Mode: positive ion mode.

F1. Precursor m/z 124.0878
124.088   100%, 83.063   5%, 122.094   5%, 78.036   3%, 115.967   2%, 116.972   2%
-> Tentative composition C6H10N3+. A better scan would help confirm this. Observed at 644 s.

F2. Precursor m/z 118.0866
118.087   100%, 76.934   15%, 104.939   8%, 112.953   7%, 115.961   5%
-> Tentative composition C5H12NO2+. A better scan would help confirm this. Observed at 650 s.

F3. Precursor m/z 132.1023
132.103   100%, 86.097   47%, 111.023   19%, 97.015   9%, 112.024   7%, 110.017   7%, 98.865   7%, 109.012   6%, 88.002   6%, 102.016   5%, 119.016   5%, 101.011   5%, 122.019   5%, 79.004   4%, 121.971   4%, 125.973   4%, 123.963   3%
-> C6H14NO2+; most likely C6H13NO2 as [M+H]+. No structure assigned. Observed at 652 s.

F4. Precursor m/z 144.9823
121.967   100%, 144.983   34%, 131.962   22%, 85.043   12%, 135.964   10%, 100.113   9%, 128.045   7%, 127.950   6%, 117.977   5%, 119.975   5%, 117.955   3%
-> Tentative composition C2H7ClO3P+. A better scan would help confirm this. Much of the strong signal is not assigned to this ion. Observed at 669 s.

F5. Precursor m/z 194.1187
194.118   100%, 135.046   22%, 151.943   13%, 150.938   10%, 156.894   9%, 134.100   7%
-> The ion is C11H16NO2+. A better scan would help confirm this. Observed at 672 s.

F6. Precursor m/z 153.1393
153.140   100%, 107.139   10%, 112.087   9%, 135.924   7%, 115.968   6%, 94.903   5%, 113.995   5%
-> Tentative composition C9H17N2+. A better scan would help confirm this. Observed at 674 s.

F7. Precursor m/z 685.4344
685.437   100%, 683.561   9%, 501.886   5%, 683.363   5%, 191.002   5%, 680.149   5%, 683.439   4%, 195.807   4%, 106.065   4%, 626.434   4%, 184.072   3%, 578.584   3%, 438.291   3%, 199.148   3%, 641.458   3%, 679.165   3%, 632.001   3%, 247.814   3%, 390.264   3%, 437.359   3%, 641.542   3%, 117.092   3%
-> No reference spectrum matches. Formula: undetermined. Observed at 676 s.

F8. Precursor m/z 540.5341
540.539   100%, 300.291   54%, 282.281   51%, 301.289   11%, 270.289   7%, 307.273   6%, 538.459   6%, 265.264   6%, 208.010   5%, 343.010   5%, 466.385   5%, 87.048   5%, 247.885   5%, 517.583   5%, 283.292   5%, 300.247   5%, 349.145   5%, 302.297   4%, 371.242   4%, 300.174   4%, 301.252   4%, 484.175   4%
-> Tentative composition C34H70NO3+. Observed at 677 s.
Peaks: 282.281 C18H36NO+; 300.291 C18H38NO2+; 540.539 precursor

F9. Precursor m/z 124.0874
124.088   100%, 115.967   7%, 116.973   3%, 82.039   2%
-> The ion is C6H10N3+. A better scan would help confirm this. Observed at 680 s.

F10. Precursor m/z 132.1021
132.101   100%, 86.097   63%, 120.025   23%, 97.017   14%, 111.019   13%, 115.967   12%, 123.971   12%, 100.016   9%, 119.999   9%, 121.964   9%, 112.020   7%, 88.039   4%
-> C6H14NO2+; most likely C6H13NO2 as [M+H]+. No structure assigned. Observed at 687 s.

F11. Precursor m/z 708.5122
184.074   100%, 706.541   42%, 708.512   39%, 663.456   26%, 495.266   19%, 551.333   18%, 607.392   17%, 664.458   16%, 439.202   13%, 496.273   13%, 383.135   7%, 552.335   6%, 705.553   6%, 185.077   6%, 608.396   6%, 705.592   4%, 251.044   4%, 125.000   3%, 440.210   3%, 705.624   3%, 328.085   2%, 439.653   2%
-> Tentative composition C37H75NO9P+. A better scan would help confirm this. Observed at 689 s.
Peaks: 495.266 C23H44O9P+; 551.333 C27H52O9P+ (C10H23N lost); 607.392 C31H60O9P+ (C6H15N lost); 663.456 C35H68O9P+ (C2H7N lost); 664.458 C34H67NO9P+ (C3H8 lost); 708.512 precursor
Candidates for C37H75NO9P [M]+, with the chance of each: CCCCCCCCCCCCCCCC(=O)OCC(COP(=O)(O)OCC[N+](C)(C)C)OC(=O)CCCCCCCCCCCOC 0.11; something else 0.89

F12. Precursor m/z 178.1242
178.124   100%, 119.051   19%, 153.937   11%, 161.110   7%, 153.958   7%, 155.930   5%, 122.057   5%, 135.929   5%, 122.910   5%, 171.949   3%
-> The ion is C11H16NO+. A better scan would help confirm this. Observed at 691 s.

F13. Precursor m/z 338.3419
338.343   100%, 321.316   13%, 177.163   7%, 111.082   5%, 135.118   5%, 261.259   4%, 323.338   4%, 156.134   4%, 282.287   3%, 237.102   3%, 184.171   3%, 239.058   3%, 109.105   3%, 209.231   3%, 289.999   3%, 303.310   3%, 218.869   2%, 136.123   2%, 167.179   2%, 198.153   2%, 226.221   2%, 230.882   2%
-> Tentative composition C22H44NO+. Observed at 693 s.

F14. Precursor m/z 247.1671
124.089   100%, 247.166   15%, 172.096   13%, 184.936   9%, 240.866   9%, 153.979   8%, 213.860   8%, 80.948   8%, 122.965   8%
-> Tentative composition C16H23O2+. A better scan would help confirm this. Observed at 694 s.

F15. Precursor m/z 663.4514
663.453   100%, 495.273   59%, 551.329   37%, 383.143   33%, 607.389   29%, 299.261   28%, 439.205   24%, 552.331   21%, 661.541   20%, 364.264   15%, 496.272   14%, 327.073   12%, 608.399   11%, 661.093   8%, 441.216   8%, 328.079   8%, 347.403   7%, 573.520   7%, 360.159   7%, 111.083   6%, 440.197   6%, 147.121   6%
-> The ion is C42H64O4P+. Observed at 699 s.

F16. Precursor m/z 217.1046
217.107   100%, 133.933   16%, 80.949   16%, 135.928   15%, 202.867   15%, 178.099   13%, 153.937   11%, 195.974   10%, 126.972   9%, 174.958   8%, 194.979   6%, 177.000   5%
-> Reads as inorganic or metal-containing ion. A better scan would help confirm this. Observed at 700 s.

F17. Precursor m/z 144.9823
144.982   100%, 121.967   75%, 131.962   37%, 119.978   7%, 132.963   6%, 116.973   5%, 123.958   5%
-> Tentative composition C5H2N2NaS+. A better scan would help confirm this. Much of the strong signal is not assigned to this ion. Observed at 703 s.

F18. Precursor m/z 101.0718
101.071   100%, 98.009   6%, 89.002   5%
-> Tentative composition C4H9N2O+. A better scan would help confirm this. Observed at 704 s.

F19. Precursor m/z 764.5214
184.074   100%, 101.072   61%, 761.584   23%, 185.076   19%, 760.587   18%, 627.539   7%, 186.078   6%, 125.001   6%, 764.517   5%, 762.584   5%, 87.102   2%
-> The ion is C43H75NO8P+. Observed at 706 s.

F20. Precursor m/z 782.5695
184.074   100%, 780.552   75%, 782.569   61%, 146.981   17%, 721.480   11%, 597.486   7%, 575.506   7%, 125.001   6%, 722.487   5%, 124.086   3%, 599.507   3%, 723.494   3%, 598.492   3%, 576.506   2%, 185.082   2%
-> Tentative composition C44H81NO8P+. Observed at 707 s.

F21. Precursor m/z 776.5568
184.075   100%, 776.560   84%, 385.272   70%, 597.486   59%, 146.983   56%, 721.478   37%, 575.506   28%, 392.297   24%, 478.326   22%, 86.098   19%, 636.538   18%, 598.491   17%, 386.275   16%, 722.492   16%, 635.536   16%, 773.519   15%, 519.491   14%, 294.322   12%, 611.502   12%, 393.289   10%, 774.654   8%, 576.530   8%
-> Tentative composition C45H79NO7P+. Observed at 709 s.
Peaks: 146.983 C4H4O4P+; 478.326 C24H49NO6P+; 575.506 C37H67O4+; 776.560 precursor

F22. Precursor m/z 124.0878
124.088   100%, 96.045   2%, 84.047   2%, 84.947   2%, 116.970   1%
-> Tentative composition C6H10N3+. A better scan would help confirm this. Observed at 711 s.

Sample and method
Acquired on: maXis
Study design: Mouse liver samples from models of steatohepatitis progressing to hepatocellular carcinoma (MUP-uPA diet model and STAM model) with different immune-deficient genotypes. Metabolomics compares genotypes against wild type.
Run type: blank
Title: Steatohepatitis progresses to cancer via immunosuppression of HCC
